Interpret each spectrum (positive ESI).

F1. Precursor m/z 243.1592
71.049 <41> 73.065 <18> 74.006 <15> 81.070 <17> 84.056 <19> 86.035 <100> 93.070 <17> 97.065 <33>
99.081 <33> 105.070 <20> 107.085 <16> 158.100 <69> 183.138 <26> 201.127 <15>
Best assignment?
Likely formula C13H22O4 ([M+H]+, ion C13H23O4+). A better scan would help confirm this. RT = 198 s.
Assigned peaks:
  m/z 183.138 C11H19O2+
  m/z 107.085 C8H11+
  m/z 105.070 C8H9+
  m/z 99.081 C6H11O+
  m/z 97.065 C6H9O+
  m/z 93.070 C7H9+
  m/z 81.070 C6H9+
  m/z 73.065 C4H9O+
  m/z 71.049 C4H7O+

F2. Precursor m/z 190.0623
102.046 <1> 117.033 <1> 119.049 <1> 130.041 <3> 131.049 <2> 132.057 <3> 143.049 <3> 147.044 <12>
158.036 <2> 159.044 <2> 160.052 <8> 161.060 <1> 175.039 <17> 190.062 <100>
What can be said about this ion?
Reads as calcium adduct ion (CaC5H14N2O3+). RT = 193 s

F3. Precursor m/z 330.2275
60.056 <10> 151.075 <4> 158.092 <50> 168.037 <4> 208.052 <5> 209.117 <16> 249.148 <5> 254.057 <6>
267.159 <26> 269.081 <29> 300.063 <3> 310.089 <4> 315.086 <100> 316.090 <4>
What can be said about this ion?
Ion formula probably C17H32NO5+. A better scan would help confirm this. Much of the strong signal is not assigned to this ion. RT = 191 s

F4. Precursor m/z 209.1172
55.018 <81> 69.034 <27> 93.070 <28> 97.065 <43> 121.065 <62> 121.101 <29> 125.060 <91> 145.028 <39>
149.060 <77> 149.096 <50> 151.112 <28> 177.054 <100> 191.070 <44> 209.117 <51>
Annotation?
Ion formula C12H17O3+; adduct and structure open. RT = 197 s.
Assigned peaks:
  m/z 209.117 C12H17O3+ precursor
  m/z 151.112 C10H15O+
  m/z 149.096 C10H13O+
  m/z 149.060 C9H9O2+
  m/z 125.060 C7H9O2+
  m/z 121.101 C9H13+
  m/z 121.065 C8H9O+
  m/z 97.065 C6H9O+
  m/z 93.070 C7H9+
  m/z 69.034 C4H5O+
  m/z 55.018 C3H3O+

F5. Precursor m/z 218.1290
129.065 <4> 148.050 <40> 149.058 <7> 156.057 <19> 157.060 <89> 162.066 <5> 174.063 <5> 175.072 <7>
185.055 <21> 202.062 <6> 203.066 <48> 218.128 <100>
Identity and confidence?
Ion formula probably C12H16N3O+. Another ion of the same compound would help confirm this. RT = 192 s

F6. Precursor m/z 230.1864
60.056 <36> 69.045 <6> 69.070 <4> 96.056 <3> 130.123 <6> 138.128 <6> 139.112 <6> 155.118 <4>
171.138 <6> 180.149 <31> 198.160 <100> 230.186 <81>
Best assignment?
Likely formula C11H23N3O2 ([M+H]+, ion C11H24N3O2+). RT = 191 s.
Assigned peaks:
  m/z 230.186 C11H24N3O2+ precursor
  m/z 198.160 C10H20N3O+
  m/z 180.149 C10H18N3+
  m/z 171.138 C10H19O2+
  m/z 155.118 C8H15N2O+
  m/z 139.112 C9H15O+
  m/z 138.128 C9H16N+
  m/z 130.123 C7H16NO+
  m/z 69.045 C3H5N2+

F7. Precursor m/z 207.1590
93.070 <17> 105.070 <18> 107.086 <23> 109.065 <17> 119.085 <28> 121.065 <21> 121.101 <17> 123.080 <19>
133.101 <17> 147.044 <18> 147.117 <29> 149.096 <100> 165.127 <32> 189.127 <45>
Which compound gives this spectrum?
Ion formula probably C10H23O4+. RT = 197 s

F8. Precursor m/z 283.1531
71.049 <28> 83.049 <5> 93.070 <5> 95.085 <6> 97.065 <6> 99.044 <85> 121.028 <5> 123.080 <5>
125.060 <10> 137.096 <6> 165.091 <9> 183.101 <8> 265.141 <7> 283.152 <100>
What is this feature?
Tentative formulas, best first: C15H23O5+ 0.85. Under C15H23O5+: main product ions: 183.101 C10H15O3+, 165.091 C10H13O2+, 137.096 C9H13O+, 125.060 C7H9O2+, 123.080 C8H11O+, 121.028 C7H5O2+, 99.044 C5H7O2+, 97.065 C6H9O+, 95.085 C7H11+, 93.070 C7H9+, 83.049 C5H7O+, 71.049 C4H7O+. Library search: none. RT = 192 s

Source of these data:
Source given for the study: environmental samples
MS platform: Q Exactive
Preparation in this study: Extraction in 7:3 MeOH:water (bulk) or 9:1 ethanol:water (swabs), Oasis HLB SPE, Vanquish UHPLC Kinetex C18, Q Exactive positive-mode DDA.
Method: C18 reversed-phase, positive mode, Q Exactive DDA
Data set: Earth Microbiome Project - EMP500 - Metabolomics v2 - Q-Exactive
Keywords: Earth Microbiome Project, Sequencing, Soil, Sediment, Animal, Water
